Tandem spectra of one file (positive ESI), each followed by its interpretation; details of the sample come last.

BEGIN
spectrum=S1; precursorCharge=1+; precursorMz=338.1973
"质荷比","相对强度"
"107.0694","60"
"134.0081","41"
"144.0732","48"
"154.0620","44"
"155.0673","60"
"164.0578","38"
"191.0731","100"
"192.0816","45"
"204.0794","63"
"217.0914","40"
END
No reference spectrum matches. No confident formula. Fragments with one fitting formula: 107.0694 C4H11O3+. RT = 25.9 min

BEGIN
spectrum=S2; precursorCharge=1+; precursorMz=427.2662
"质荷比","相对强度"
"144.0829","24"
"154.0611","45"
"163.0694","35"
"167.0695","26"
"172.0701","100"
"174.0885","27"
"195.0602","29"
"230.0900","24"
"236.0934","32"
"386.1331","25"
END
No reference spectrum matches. No confident formula. RT = 25.9 min

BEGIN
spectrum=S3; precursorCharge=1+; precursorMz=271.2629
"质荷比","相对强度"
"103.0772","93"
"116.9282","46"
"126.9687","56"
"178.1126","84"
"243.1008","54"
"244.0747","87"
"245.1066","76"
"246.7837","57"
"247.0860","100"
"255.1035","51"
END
The ion is C17H35O2+. A better scan would help confirm this. Much of the strong signal is not assigned to this ion. RT = 25.9 min

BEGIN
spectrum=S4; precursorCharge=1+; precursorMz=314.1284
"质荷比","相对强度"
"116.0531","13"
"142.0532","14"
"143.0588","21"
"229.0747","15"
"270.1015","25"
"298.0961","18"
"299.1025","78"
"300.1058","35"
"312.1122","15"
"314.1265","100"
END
Best ion formula, uncertain: C20H16N3O+. RT = 25.9 min

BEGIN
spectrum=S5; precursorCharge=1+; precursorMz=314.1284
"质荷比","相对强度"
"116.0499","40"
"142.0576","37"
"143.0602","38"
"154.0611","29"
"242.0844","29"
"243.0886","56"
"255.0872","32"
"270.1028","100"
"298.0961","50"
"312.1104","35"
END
Tentatively Angustine, C=Cc1cncc2c(=O)n3c(cc12)-c1[nH]c2ccccc2c1CC3 (C20H15N3O, [M+H]+). RT = 26.0 min

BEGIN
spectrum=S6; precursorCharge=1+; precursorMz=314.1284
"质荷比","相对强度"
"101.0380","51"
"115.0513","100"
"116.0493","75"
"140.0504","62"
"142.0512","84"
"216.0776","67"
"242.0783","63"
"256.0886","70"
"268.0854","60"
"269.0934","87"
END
Best ion formula, uncertain: C20H16N3O+. RT = 26.0 min

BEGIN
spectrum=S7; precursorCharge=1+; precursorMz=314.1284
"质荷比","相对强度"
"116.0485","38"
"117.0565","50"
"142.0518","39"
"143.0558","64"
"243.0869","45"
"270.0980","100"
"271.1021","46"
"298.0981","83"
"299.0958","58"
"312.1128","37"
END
The ion is C20H16N3O+. A better scan would help confirm this. Much of the strong signal is not assigned to this ion. RT = 26.0 min

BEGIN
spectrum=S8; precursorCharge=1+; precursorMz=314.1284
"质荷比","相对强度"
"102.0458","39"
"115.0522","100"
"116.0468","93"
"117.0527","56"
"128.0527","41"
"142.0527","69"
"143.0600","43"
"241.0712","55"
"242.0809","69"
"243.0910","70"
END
The ion is C20H16N3O+. A better scan would help confirm this. Much of the strong signal is not assigned to this ion. RT = 26.0 min

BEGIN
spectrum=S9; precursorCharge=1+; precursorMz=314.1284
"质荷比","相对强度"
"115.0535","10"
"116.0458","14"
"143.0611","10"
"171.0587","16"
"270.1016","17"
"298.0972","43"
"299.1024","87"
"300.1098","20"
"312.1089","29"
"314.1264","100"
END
The ion is C20H16N3O+. RT = 26.1 min

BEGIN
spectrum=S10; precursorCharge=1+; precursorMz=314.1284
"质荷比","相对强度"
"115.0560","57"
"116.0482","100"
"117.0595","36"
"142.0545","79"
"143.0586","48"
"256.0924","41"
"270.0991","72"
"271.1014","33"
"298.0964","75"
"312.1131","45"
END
Likely Angustine, C=Cc1cncc2c(=O)n3c(cc12)-c1[nH]c2ccccc2c1CC3 (C20H15N3O, [M+H]+). Much of the strong signal is not assigned to this ion. RT = 26.1 min

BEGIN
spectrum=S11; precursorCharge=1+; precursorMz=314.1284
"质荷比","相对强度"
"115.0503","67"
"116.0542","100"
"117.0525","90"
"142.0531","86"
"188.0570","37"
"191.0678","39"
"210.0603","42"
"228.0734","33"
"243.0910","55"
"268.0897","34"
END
Best ion formula, uncertain: C20H16N3O+. Much of the strong signal is not assigned to this ion. RT = 26.1 min

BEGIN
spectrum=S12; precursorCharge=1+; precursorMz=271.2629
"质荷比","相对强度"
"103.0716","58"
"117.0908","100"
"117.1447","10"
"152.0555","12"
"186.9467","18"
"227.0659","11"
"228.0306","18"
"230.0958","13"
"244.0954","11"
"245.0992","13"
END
Likely formula C17H34O2 ([M+H]+, ion C17H35O2+). Much of the strong signal is not assigned to this ion. RT = 26.1 min

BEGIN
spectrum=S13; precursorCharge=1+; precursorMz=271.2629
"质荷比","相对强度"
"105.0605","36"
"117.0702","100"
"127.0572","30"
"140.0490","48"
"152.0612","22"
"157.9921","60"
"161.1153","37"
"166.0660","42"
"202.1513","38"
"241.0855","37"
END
The ion is C17H35O2+. A better scan would help confirm this. Much of the strong signal is not assigned to this ion. RT = 26.1 min

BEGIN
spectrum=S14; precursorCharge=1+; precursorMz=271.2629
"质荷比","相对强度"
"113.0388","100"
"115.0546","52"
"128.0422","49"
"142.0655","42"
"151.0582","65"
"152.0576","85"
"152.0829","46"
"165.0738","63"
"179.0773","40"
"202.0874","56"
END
The ion is C17H35O2+. A better scan would help confirm this. Much of the strong signal is not assigned to this ion. RT = 26.1 min

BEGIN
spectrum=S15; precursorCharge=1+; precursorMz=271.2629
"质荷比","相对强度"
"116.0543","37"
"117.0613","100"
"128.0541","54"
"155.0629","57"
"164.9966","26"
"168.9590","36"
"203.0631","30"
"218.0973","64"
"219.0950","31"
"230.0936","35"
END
The ion is C17H35O2+. A better scan would help confirm this. Much of the strong signal is not assigned to this ion. RT = 26.2 min

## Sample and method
Species: Mostuea brunonis
Instrument: Agilent 6530 QTOF
Study design: Alkaloid extract of Mostuea brunonis stems was profiled by LC-MS to characterize its alkaloids, including sarpagane-type.
Preparation in this study: Stem alkaloid extract analysed on an Agilent 6530 QTOF.
Run details: material: stem; extract: alkaloid extract; method: Agilent 6530 QTOF
Dataset: Mostuea brunonis stem alkaloid extract
